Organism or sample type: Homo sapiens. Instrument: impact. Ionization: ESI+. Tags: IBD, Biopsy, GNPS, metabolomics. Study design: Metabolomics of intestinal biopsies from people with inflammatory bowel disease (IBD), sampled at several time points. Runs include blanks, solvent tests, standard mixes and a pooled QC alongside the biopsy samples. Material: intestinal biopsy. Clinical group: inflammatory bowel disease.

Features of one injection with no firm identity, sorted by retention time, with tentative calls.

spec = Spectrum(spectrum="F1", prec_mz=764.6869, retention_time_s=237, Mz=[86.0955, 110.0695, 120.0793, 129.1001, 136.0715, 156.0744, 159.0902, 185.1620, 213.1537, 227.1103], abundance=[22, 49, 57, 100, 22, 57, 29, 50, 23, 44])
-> By mass alone: 86.0955 C5H12N+. Often a marker: 86.0955 (leucine or isoleucine immonium); isomers are possible.

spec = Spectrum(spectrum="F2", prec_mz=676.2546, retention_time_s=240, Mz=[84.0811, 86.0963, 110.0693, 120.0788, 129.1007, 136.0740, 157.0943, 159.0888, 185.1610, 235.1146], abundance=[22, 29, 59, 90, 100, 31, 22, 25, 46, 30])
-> By mass alone: 86.0963 C5H12N+, 84.0811 C5H10N+. Often a marker: 86.0963 (leucine or isoleucine immonium), 84.0811 (lysine or pipecolate immonium); isomers are possible.

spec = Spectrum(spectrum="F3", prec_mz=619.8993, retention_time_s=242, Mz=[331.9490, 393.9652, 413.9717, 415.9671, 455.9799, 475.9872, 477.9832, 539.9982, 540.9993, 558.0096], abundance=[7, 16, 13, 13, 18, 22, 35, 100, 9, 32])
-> Reads as inorganic or metal-containing ion. Confidence 0.80.
